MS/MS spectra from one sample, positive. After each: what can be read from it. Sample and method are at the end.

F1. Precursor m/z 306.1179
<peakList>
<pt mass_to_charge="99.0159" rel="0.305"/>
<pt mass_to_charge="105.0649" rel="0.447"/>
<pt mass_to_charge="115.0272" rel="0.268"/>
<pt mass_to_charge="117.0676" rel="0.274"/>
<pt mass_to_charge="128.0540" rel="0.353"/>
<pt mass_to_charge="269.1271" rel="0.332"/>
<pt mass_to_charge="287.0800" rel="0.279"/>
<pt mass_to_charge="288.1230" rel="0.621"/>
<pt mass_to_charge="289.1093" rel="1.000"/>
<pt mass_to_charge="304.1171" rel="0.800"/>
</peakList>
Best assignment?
Fragments with one fitting formula: 105.0649 C3H9N2O2+. No formula scored well. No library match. Retention 8.6 min.

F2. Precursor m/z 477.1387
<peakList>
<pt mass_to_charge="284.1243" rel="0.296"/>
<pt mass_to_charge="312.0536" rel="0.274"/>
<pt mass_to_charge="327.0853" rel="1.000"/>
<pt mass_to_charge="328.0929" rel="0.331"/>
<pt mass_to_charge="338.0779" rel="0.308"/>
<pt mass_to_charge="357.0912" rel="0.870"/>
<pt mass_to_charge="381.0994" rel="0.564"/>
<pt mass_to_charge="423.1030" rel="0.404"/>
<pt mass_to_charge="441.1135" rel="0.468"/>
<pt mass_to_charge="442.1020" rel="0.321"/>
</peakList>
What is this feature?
Ion C23H25O11+, likely [M+H]+ of C23H24O11; structure open. Retention 8.7 min.

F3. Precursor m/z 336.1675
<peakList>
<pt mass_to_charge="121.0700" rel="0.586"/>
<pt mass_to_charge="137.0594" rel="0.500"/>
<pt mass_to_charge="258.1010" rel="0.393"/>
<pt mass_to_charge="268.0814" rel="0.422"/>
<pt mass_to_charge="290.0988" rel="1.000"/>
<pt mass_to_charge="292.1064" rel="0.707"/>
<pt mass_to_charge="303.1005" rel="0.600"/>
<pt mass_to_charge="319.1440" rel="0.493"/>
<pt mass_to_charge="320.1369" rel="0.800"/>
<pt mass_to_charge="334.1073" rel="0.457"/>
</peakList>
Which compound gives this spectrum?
No formula scored well. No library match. Retention 8.7 min.

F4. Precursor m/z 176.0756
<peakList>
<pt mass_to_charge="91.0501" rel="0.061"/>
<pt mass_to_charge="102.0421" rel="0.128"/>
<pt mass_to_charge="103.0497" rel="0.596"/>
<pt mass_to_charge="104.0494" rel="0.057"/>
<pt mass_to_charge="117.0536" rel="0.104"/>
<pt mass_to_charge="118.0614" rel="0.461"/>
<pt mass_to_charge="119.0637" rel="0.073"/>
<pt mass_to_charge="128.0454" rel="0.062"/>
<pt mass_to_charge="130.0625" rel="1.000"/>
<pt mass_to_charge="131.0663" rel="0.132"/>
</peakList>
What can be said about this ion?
Fragments with one fitting formula: 103.0497 C3H7N2O2+. No formula scored well. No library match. Retention 8.7 min.

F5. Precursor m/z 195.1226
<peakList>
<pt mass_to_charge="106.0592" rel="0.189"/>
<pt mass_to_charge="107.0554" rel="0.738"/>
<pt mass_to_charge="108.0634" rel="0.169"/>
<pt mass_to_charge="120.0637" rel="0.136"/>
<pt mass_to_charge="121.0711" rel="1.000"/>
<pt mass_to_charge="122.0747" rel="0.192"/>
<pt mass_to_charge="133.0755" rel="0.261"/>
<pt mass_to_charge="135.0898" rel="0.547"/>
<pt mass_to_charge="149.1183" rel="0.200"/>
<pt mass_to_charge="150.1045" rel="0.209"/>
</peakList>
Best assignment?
Fragments with one fitting formula: 149.1183 C7H17O3+, 133.0755 C8H9N2+. No formula scored well. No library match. Retention 8.8 min.

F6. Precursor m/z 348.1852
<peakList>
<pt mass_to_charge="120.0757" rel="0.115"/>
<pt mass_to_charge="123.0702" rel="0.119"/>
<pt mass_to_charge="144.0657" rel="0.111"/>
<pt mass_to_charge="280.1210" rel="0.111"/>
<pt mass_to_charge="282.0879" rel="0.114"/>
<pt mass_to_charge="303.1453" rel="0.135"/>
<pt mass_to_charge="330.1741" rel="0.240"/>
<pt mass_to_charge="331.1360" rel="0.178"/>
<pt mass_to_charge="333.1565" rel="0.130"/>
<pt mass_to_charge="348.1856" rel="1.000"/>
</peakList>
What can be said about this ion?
Neutral losses: H2O to 330.1741, C5H8 to 280.1210. Fragments with one fitting formula: 144.0657 C6H10NO3+. No formula scored well. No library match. Retention 8.9 min.

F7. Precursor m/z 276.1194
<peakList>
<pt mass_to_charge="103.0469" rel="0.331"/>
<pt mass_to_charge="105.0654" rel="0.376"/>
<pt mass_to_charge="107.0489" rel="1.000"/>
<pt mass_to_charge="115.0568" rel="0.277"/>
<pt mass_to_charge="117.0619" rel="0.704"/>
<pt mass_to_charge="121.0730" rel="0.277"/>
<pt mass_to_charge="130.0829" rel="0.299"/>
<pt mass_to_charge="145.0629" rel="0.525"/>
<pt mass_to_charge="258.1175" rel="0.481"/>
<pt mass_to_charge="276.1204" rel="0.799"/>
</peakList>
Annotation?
Fragments with one fitting formula: 105.0654 C3H9N2O2+. No formula scored well. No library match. Retention 9.0 min.

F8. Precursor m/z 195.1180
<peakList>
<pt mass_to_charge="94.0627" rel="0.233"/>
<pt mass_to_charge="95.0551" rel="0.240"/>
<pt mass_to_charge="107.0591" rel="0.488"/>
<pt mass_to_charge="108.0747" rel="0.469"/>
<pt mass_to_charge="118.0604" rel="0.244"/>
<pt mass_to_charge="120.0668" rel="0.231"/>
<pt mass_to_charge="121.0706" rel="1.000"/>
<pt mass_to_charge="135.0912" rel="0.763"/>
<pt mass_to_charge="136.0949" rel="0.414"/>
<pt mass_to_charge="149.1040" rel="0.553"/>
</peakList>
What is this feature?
No formula scored well. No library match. Retention 9.0 min.

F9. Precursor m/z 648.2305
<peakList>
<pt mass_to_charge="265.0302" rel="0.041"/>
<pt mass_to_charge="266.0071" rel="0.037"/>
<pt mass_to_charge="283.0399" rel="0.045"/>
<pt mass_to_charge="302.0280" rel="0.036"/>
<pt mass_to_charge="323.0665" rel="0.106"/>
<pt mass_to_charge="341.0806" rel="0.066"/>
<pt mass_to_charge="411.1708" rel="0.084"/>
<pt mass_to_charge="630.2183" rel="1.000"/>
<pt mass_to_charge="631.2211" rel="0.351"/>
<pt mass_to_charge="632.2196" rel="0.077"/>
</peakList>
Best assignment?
Neutral losses: H2O to 630.2183. Candidate ion formulas, none certain: C29H39NNaO14+ (94% of fragment height). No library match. Retention 9.1 min.

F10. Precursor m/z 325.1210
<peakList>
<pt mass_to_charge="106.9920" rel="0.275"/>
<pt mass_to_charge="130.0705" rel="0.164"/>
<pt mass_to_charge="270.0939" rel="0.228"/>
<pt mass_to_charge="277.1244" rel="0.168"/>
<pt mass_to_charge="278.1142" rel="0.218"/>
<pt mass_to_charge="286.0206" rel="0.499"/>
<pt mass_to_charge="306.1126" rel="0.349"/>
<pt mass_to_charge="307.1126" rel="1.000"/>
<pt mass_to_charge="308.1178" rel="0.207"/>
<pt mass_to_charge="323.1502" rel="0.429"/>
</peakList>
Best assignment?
No formula scored well. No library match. Retention 9.1 min.

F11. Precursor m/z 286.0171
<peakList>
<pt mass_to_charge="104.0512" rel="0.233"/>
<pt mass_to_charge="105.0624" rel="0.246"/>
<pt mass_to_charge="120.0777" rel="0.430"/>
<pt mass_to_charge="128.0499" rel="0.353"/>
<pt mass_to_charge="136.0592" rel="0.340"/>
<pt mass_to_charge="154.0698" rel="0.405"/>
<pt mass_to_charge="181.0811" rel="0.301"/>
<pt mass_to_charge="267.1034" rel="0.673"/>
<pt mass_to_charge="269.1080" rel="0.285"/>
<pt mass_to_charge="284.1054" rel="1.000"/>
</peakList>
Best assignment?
Fragments with one fitting formula: 128.0499 C9H6N+. No formula scored well. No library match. Retention 9.2 min.

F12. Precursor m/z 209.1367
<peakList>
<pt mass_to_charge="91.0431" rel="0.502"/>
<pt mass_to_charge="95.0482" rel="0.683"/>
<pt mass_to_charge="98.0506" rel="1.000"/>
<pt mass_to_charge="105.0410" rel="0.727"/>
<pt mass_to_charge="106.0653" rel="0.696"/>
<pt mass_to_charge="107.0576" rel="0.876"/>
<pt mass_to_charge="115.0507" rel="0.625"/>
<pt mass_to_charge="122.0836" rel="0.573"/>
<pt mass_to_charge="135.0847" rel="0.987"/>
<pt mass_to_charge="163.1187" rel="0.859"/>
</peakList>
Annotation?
No formula scored well. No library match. Retention 9.4 min.

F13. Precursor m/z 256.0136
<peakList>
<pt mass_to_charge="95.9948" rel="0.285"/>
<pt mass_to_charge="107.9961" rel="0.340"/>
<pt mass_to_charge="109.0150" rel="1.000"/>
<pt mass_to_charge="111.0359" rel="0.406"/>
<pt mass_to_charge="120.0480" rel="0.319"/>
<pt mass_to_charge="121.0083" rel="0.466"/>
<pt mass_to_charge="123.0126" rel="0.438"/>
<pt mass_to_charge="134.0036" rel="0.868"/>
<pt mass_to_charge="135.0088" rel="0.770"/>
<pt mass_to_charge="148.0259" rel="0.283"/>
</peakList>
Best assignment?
No formula scored well. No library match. Retention 9.4 min.

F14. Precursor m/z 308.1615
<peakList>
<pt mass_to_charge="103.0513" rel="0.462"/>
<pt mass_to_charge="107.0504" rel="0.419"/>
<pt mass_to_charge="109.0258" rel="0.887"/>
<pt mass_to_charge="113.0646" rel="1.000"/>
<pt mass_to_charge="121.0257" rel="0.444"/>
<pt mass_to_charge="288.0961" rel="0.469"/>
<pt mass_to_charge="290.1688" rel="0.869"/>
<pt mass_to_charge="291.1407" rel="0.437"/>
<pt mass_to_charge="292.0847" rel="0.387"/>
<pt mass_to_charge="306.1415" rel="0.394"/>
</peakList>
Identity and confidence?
Fragments with one fitting formula: 107.0504 C7H7O+. No formula scored well. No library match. Retention 9.4 min.

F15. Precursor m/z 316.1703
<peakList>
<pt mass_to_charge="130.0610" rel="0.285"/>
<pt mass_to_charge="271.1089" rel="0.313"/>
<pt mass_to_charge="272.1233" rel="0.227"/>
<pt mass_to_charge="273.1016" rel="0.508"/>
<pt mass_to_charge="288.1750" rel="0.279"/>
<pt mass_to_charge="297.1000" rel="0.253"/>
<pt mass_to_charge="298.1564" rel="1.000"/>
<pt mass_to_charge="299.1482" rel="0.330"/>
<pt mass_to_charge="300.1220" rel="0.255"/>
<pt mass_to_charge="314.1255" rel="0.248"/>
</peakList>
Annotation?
Neutral losses: CO to 288.1750. No formula scored well. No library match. Retention 9.5 min.

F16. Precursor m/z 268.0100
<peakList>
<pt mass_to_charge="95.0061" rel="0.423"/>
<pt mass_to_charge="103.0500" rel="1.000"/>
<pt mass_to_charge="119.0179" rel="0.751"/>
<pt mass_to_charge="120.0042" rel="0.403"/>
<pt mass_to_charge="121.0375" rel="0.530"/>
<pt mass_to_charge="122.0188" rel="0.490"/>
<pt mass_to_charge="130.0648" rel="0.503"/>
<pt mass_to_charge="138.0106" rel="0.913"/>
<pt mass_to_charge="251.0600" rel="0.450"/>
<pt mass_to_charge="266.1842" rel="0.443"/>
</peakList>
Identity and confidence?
No formula scored well. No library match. Retention 9.6 min.

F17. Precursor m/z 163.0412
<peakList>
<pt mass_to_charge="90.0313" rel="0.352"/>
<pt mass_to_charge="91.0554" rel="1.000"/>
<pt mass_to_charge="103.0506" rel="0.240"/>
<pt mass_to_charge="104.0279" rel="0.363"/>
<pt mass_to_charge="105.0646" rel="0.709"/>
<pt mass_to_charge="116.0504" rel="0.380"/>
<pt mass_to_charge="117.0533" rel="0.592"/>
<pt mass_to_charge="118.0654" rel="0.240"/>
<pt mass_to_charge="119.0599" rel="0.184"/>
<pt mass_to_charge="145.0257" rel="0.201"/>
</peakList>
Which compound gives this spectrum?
Fragments with one fitting formula: 91.0554 C7H7+. No formula scored well. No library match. Retention 9.6 min.

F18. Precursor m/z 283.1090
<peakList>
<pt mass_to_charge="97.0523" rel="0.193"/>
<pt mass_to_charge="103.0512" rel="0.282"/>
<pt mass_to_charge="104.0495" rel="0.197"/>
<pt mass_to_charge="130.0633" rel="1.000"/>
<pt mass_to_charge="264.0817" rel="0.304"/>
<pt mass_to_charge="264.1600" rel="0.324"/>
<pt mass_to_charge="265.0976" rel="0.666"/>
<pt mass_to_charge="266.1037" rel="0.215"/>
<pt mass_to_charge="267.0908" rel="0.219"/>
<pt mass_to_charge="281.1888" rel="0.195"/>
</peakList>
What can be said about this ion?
Neutral losses: H2O to 265.0976. Ion C16H15N2O3+, likely [M+H]+ of C16H14N2O3; structure open. Retention 9.7 min.

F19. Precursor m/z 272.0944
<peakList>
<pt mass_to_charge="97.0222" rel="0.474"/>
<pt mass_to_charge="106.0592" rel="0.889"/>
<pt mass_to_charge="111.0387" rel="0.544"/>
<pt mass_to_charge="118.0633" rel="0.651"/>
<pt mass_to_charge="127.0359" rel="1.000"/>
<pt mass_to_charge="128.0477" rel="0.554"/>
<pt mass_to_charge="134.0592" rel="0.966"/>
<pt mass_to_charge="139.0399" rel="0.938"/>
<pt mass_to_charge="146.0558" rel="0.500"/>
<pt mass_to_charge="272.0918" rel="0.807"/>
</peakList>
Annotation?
Fragments with one fitting formula: 139.0399 C7H7O3+. No formula scored well. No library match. Retention 9.7 min.

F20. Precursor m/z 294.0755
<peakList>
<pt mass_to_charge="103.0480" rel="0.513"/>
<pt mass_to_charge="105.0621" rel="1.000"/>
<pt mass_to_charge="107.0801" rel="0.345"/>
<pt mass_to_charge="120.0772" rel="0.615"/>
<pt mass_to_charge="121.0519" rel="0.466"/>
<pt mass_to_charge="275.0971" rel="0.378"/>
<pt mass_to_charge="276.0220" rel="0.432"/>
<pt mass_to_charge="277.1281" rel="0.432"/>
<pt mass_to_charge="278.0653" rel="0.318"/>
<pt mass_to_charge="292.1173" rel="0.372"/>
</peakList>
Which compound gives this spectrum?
No formula scored well. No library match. Retention 9.7 min.

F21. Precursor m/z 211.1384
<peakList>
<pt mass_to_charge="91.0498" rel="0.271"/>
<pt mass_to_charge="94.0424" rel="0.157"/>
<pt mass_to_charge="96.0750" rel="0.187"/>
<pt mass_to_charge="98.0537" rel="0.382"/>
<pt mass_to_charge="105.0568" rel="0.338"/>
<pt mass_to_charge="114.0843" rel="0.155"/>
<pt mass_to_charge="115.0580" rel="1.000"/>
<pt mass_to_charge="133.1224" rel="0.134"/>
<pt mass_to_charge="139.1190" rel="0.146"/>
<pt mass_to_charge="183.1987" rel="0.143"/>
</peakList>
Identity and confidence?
Fragments with one fitting formula: 133.1224 C7H17O2+. No formula scored well. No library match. Retention 9.9 min.

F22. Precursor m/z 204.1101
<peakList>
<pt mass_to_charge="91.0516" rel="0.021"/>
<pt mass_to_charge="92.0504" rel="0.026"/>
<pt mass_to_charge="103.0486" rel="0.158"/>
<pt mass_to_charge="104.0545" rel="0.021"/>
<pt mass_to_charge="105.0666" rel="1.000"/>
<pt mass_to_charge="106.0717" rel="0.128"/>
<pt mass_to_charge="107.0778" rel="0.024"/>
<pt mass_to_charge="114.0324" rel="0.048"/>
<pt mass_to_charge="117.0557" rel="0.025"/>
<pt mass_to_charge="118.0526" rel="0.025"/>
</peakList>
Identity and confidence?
No formula scored well. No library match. Retention 9.9 min.

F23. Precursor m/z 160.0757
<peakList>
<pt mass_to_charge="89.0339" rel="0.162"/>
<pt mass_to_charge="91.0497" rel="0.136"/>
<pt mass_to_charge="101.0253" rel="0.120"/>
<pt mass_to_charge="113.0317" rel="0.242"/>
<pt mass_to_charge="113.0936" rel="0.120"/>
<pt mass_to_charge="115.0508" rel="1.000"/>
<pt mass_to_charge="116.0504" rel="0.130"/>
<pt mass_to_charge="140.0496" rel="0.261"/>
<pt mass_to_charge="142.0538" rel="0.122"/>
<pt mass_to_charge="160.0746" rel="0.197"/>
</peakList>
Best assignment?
Ion C10H10NO+, likely [M+H]+ of C10H9NO; structure open. Much of the strong signal is not assigned to this ion. Retention 9.9 min.

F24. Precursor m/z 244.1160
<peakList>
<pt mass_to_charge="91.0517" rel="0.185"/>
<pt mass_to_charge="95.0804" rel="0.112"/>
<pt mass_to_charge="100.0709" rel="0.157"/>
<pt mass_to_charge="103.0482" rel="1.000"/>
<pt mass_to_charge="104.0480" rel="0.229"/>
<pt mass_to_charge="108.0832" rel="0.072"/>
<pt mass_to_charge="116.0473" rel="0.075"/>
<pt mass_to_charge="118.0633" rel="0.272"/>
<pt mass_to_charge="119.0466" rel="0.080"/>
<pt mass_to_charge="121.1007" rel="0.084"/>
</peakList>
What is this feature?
No formula scored well. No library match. Retention 10.0 min.

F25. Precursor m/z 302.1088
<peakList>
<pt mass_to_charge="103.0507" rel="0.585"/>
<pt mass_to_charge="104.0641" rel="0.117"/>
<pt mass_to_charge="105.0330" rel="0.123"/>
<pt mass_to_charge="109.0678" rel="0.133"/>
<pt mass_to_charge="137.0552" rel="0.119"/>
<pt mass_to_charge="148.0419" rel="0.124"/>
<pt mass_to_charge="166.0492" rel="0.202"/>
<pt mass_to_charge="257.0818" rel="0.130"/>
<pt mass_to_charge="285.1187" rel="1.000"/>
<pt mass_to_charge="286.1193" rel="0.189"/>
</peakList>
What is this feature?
No formula scored well. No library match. Retention 10.0 min.

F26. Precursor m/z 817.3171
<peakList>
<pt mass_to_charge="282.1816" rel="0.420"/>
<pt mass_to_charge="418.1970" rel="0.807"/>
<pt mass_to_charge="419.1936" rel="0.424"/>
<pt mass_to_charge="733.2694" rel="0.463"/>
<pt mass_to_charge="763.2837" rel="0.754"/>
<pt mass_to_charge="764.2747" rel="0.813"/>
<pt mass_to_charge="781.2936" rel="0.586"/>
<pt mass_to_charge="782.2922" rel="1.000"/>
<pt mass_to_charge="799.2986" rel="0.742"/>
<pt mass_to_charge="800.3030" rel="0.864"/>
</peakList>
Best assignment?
Neutral losses: 2 H2O to 781.2936, 3 H2O to 763.2837. No formula scored well. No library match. Retention 10.0 min.

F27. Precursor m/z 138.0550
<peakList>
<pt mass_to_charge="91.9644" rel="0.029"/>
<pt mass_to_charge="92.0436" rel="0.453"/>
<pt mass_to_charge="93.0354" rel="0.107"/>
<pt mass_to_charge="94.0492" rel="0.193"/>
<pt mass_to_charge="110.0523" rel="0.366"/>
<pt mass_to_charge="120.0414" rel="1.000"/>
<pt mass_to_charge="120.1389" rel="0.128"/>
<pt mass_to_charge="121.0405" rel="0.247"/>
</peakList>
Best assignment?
Ion formula C7H8NO2+; adduct and structure open. Much of the strong signal is not assigned to this ion. Retention 10.1 min.

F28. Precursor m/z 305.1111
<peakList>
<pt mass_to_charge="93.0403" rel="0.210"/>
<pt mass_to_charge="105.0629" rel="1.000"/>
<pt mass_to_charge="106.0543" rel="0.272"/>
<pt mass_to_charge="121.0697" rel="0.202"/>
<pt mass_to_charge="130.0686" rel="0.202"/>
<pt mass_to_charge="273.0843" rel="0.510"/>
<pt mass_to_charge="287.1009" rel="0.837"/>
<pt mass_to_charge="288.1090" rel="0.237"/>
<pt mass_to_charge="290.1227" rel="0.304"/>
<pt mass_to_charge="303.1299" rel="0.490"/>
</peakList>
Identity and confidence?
Neutral losses: H2O to 287.1009, CH4O to 273.0843. No formula scored well. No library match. Retention 10.1 min.

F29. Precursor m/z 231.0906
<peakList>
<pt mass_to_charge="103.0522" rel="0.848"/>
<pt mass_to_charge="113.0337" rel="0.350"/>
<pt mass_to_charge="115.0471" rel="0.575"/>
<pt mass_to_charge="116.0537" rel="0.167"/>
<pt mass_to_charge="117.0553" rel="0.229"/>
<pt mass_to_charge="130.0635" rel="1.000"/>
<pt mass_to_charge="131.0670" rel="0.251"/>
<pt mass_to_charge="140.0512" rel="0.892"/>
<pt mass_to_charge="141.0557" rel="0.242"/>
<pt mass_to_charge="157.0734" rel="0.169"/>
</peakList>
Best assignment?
Fragments with one fitting formula: 113.0337 C4H5N2O2+. No formula scored well. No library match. Retention 10.2 min.

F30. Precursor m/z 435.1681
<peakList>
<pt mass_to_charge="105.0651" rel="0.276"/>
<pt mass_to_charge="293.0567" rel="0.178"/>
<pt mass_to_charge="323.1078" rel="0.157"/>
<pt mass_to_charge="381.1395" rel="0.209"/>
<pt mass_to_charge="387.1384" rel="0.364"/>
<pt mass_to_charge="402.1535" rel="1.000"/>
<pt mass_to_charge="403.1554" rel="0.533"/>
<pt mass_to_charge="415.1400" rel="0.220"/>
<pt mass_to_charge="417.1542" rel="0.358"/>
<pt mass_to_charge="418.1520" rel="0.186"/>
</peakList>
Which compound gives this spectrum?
Fragments with one fitting formula: 105.0651 C3H9N2O2+. No formula scored well. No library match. Retention 10.3 min.

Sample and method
The study covers: Salinispora, Pseudomonas stutzeri, Pseudomonas plecoglossicida, Bacillus velezensis
Mass spectrometer: micrOTOF-Q II
Preparation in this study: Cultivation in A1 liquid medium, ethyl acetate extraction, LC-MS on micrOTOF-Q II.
Medium: A1 liquid medium
Extract: ethyl acetate
Material: culture extract
Study: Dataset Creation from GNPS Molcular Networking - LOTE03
Tags: Marine, Bacteria
